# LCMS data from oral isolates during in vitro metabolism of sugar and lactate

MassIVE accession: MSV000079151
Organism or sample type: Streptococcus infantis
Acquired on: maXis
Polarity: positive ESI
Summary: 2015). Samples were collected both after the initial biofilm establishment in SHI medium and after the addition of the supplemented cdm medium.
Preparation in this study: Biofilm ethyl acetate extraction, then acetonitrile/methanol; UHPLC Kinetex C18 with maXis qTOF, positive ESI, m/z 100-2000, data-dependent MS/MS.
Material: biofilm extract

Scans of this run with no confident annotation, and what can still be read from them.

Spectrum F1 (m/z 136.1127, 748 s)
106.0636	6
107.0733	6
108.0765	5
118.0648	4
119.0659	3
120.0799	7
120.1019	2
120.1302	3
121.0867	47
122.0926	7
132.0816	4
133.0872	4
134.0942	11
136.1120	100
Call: The ion is C9H14N+. This scan alone may not settle the call. Confidence 0.90.

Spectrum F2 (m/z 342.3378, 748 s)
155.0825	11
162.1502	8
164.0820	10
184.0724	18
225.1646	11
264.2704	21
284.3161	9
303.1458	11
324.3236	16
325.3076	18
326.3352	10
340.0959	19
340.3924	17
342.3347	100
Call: Neutral losses: NH3 to 325.3076, H2O to 324.3236. Low-mass fragments fit 162.1502 C8H20NO2+. Formula: undetermined. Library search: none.

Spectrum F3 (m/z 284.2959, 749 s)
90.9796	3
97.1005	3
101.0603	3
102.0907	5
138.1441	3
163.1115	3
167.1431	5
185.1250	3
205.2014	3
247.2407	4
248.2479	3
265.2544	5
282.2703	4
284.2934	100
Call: Ion formula probably C18H38NO+.

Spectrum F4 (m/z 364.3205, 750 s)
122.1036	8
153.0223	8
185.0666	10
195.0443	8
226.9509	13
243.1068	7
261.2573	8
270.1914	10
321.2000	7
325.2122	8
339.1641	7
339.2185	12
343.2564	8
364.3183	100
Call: Ion formula probably C21H43NNaO2+. This ion alone may not settle the call.

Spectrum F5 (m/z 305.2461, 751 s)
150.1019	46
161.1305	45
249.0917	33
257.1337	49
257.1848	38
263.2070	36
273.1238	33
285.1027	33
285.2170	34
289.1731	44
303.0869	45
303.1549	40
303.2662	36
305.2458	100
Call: The ion is C18H34NaO2+. This ion alone may not settle the call.

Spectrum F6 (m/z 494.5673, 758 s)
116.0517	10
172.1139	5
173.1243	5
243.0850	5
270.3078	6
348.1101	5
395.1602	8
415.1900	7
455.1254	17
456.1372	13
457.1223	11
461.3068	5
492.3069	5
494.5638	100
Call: Ion formula probably C34H72N+. This scan alone may not settle the call.

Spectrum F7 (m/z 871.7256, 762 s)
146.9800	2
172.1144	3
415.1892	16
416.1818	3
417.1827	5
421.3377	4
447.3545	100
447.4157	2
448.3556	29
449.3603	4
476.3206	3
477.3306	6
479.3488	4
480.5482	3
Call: Ion formula probably C50H96N4NaO6+. This ion alone may not settle the call. Confidence 0.68.

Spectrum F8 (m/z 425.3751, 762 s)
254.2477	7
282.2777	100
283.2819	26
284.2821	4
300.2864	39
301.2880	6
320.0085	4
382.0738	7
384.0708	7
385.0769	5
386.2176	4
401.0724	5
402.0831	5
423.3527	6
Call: Likely formula C25H48N2O3 ([M+H]+, ion C25H49N2O3+). Confidence 0.73.

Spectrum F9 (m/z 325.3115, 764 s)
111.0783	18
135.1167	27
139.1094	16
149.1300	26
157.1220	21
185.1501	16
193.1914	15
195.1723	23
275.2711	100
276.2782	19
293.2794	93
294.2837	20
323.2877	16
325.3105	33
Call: Probably FA 20:1 methyl ester, C21H40O2, as [M+H]+. Some main peaks are unassigned, so the spectrum may be mixed.

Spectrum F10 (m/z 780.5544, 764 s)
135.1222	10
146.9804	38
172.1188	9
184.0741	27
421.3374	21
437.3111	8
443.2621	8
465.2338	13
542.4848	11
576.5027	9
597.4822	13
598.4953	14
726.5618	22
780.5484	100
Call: Ion formula probably C44H79NO8P+.

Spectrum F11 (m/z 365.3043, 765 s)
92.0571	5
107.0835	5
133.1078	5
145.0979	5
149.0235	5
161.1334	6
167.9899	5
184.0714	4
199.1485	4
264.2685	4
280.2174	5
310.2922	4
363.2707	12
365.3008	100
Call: Formula: undetermined. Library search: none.

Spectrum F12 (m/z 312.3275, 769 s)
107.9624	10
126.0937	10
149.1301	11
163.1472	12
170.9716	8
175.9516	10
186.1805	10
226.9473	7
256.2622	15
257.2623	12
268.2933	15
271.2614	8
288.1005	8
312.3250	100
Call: Neutral losses: C4H8 to 256.2622. Ion formula probably C20H42NO+. This scan alone may not settle the call.

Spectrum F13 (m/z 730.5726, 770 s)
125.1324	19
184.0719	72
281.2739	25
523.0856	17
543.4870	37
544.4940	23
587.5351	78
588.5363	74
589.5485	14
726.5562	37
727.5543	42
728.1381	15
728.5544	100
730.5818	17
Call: Neutral losses: C2H8NO4P to 589.5485. Ion formula probably C41H81NO7P+. This scan alone may not settle the call.

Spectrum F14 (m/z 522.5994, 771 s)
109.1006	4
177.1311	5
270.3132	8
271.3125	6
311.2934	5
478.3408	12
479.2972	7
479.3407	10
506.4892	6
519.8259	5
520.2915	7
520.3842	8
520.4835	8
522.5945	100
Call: Ion formula probably C36H76N+. This scan alone may not settle the call.

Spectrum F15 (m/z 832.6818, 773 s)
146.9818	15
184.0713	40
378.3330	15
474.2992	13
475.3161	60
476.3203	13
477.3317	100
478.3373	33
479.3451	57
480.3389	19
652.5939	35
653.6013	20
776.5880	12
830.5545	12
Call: Tentatively the lipid PC 39:0 (C47H94NO8P, [M+H]+). Confidence 0.57.

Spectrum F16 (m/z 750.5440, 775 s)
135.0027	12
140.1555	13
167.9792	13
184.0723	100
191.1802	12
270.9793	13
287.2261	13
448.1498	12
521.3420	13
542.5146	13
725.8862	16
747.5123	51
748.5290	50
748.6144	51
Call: Ion formula probably C43H77NO7P+.

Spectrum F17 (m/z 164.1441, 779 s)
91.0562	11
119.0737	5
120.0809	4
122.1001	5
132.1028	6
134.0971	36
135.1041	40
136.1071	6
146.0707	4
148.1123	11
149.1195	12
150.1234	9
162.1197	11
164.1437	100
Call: Likely formula C11H17N ([M+H]+, ion C11H18N+). This scan alone may not settle the call. Confidence 0.91.

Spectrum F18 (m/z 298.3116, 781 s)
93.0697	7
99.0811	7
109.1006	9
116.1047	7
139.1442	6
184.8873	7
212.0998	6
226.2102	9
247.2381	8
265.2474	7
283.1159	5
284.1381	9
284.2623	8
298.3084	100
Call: Ion formula probably C19H40NO+. This scan alone may not settle the call.

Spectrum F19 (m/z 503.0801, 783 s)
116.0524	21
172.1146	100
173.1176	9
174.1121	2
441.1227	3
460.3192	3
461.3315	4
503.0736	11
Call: Formula candidates: C19H23N2O10S2+ (54% of fragment height). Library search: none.

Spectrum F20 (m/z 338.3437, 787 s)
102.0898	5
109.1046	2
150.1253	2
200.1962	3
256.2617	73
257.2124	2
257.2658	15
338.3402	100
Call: Tentatively N-cyclohexylhexadecanamide, CCCCCCCCCCCCCCCC(=O)NC1CCCCC1 or a related isomer (C22H43NO, [M+H]+). This scan alone may not settle the call. Confidence 0.67.
Candidates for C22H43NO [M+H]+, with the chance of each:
- N-cyclohexylhexadecanamide, CCCCCCCCCCCCCCCC(=O)NC1CCCCC1: 0.67
- not listed: 0.33

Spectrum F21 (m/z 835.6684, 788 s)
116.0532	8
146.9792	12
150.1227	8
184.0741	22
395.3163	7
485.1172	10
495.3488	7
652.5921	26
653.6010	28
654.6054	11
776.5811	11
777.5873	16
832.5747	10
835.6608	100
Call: Tentatively the lipid SM 42:2;O2 (C47H93N2O6P, [M+Na]+). Confidence 0.57.

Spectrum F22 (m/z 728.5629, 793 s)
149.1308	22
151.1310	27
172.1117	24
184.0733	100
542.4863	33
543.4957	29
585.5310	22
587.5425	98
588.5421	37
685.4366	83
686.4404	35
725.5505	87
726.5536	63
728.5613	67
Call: Neutral losses: C2H8NO4P to 587.5425. Ion formula probably C41H79NO7P+.

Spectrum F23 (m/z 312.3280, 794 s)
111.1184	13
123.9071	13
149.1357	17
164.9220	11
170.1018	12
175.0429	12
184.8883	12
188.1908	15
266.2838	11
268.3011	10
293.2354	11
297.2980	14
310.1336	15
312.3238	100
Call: Neutral losses: C2H6O to 266.2838. Ion formula probably C20H42NO+. This scan alone may not settle the call.

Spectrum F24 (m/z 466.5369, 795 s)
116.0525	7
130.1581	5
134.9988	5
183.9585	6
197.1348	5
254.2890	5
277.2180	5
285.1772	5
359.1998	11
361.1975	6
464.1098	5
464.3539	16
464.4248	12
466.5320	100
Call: Ion formula probably C32H68N+. This scan alone may not settle the call.

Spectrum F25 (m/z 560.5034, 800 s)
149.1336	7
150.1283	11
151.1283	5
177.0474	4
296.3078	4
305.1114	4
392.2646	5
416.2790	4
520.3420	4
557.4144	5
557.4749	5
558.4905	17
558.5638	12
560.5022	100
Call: The ion is C34H67NNaO3+. This ion alone may not settle the call.

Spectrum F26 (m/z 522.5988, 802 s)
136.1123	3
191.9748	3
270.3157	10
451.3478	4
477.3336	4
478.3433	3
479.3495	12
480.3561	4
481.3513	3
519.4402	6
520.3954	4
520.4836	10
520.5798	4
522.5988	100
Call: Ion formula probably C36H76N+.

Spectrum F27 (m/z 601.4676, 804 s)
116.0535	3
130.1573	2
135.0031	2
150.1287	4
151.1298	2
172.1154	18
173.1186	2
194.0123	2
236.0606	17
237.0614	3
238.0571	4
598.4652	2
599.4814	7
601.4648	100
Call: Low-mass fragments fit 150.1287 C10H16N+, 130.1573 C8H20N+. Formula: undetermined. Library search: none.

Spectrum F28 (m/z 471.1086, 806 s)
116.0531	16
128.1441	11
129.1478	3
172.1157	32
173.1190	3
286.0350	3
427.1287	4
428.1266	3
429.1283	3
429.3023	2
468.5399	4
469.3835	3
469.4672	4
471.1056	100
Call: Low-mass fragments fit 128.1441 C8H18N+. Formula candidates: C19H23N2O10S+ (56% of fragment height). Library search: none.

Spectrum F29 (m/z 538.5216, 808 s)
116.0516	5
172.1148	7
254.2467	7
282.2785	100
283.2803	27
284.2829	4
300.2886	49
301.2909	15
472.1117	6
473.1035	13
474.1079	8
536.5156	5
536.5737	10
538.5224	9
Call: Likely formula C34H67NO3 ([M+H]+, ion C34H68NO3+). Class: Fatty Acyls. This scan alone may not settle the call. Confidence 0.90.
Candidates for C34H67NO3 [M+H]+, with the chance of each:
- 2-(hexadecanoylamino)ethyl hexadecanoate, CCCCCCCCCCCCCCCC(=O)NCCOC(=O)CCCCCCCCCCCCCCC: 0.14
- not listed: 0.86
